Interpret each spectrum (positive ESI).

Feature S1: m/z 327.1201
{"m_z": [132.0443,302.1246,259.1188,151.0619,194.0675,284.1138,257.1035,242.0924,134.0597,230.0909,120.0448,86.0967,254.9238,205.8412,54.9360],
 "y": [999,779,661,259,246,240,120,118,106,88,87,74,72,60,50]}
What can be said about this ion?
Losses from the precursor: HNCO to 284.1138. Low-mass fragments fit 151.0619 C6H7N4O+, 86.0967 C5H12N+. No confident formula. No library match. Retention time: 51 s.

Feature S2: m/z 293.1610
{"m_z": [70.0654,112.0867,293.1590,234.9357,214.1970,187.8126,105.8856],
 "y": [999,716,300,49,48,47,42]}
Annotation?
Likely formula C14H20N4O3 ([M+H]+, ion C14H21N4O3+). This scan alone may not settle the call. Retention time: 52 s.
Fragment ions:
- m/z 293.1590 C14H21N4O3+ precursor
- m/z 112.0867 C5H10N3+
- m/z 70.0654 C4H8N+

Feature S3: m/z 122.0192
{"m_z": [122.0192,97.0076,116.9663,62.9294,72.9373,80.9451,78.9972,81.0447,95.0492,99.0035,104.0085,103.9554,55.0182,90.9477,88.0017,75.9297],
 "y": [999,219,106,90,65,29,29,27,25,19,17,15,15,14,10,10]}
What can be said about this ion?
No confident formula. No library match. Retention time: 54 s.

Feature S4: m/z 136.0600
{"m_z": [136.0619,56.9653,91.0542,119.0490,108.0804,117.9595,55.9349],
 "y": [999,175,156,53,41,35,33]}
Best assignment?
No confident formula. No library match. Retention time: 54 s.

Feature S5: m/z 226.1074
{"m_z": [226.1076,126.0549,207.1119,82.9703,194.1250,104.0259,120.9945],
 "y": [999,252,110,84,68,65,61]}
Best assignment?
The ion is C11H16NO4+. This scan alone may not settle the call. Retention time: 54 s.

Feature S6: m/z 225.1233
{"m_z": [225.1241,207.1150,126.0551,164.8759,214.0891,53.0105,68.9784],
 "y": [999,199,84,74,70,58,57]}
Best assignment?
Best ion formula, uncertain: C11H17N2O3+. This scan alone may not settle the call. Retention time: 65 s.

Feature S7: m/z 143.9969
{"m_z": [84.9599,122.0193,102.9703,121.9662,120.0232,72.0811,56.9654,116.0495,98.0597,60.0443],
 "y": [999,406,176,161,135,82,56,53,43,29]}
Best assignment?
Reads as inorganic or metal-containing ion. This scan alone may not settle the call. Retention time: 66 s.

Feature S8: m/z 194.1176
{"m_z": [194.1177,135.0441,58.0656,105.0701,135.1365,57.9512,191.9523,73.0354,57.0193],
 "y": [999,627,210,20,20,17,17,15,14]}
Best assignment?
[M]+ of C11H16NO2; best candidate, uncertain: (4-carboxyphenyl)methyl-trimethylazanium, C[N+](C)(C)Cc1ccc(C(=O)O)cc1. Retention time: 68 s.
Fragment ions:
- m/z 194.1177 C11H16NO2+ precursor
- m/z 135.0441 C8H7O2+
- m/z 58.0656 C3H8N+
Ranked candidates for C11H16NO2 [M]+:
- (4-carboxyphenyl)methyl-trimethylazanium, C[N+](C)(C)Cc1ccc(C(=O)O)cc1: 0.57
- (3-carboxyphenyl)methyl-trimethylazanium, C[N+](C)(C)Cc1cccc(C(=O)O)c1: 0.06
- something else: 0.37

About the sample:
Sample origin: Mus musculus
Instrument: Q Exactive
Preparation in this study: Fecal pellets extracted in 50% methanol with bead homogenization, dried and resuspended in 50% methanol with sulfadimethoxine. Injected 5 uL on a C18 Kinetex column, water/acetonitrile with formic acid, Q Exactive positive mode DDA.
Material: feces
Treatment: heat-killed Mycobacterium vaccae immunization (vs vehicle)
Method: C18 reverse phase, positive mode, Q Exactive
Time: day 62
Setting: normal light:dark cycle
Strain: C57BL/6N
Latitude and longitude as deposited: 40.10 N, 107.25 W
Social defeat: SHC
Title: ONR Primary - Stool
Repository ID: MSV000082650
